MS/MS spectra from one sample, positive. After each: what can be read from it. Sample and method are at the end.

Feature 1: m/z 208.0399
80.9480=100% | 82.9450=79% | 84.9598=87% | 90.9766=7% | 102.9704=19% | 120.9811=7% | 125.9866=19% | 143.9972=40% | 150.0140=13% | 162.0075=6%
Reads as inorganic or metal-containing ion. (p = 0.80). Retention time: 0.4 min.

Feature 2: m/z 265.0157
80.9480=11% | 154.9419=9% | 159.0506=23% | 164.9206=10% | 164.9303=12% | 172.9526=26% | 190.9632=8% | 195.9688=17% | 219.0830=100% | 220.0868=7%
Reads as inorganic or metal-containing ion. (p = 0.80). Retention time: 0.4 min.

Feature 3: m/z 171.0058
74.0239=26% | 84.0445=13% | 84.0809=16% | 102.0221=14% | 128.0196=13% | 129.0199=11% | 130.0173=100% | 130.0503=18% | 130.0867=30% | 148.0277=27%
Low-mass fragments fit 74.0239 C2H4NO2+. Retention time: 0.4 min.

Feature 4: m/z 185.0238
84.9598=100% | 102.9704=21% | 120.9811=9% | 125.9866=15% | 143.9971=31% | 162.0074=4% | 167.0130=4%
Probably not a sample metabolite as such: calcium adduct ion, CaC5H9N2O3+. (p = 0.93). Retention time: 0.4 min.

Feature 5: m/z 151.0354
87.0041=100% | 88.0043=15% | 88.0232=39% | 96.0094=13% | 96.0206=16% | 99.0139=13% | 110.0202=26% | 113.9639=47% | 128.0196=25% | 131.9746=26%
Probably not a sample metabolite as such: magnesium adduct ion, MgC5H7N2O2+. (p = 0.64). Retention time: 0.4 min.

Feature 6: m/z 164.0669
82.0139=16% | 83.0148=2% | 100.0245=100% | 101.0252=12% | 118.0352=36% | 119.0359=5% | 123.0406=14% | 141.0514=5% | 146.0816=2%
Probably not a sample metabolite as such: magnesium adduct ion, MgC6H10N3O+. (p = 0.56). Retention time: 0.4 min.

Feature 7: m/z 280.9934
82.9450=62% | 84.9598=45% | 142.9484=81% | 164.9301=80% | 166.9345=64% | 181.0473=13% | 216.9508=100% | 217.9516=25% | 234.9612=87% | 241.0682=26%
Reads as inorganic or metal-containing ion. (p = 0.80). Retention time: 0.4 min.

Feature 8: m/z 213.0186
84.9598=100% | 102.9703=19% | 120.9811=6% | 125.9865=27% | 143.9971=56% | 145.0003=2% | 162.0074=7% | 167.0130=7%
Probably not a sample metabolite as such: calcium adduct ion, CaC6H9N2O4+. (p = 0.89). Retention time: 0.4 min.

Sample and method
Organism or sample type: Staphylococcus aureus
Acquired on: Q Exactive
Preparation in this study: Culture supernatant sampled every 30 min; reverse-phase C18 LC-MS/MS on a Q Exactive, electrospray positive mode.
Time: 30 min
Method: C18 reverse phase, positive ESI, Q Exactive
Strain: USA300
Material: culture supernatant
Medium: RPMI + 10% LB
Data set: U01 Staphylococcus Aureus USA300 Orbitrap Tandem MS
